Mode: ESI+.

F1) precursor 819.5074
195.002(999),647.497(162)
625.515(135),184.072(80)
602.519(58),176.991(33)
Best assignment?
Best ion formula, uncertain: C44H77NaO10P+. It comes off at 2676 s.
Peak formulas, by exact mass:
195.002: C3H9NaO6P+

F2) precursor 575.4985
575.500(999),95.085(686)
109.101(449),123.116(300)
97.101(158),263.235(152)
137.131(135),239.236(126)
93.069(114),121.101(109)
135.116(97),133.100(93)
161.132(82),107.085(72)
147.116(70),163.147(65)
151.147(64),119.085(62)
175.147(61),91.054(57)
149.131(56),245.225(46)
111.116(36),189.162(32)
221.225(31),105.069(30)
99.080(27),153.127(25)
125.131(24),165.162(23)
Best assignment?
Best ion formula, uncertain: C37H67O4+. It comes off at 2679 s.
Peak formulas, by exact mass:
91.054: C7H7+
93.069: C7H9+
95.085: C7H11+
97.101: C7H13+
105.069: C8H9+
107.085: C8H11+
109.101: C8H13+
111.116: C8H15+
119.085: C9H11+
121.101: C9H13+
123.116: C9H15+
133.100: C10H13+
135.116: C10H15+
137.131: C10H17+
147.116: C11H15+
149.131: C11H17+
151.147: C11H19+
161.132: C12H17+
163.147: C12H19+
175.147: C13H19+
189.162: C14H21+
221.225: C16H29+
239.236: C16H31O+
245.225: C18H29+
263.235: C18H31O+
575.500: precursor

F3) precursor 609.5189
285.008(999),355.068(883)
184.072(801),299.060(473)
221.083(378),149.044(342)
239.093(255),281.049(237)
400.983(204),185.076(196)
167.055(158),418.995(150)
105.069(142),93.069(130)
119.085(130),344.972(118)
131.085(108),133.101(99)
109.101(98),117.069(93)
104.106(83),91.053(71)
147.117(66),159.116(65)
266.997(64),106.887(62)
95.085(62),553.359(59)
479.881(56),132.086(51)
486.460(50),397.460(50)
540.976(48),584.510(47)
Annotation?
Low-mass fragments fit 159.116 C12H15+, 133.101 C10H13+, 131.085 C10H11+, 119.085 C9H11+, 117.069 C9H9+, 109.101 C8H13+, 105.069 C8H9+, 104.106 C5H14NO+, 95.085 C7H11+, 93.069 C7H9+, 91.053 C7H7+. It comes off at 2681 s.

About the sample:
Organism: Mus musculus
Preparation in this study: Modified Folch chloroform-methanol-water extraction; lipid layer in methanol; nanoUPLC HSS T3 column, 90 min gradient; Velos Orbitrap, HCD and CID, positive mode.
Material: lung
Method: LC-MS/MS lipidomics, HSS T3 column, Velos Orbitrap, positive mode
Strain: C57BL/6J
Dataset: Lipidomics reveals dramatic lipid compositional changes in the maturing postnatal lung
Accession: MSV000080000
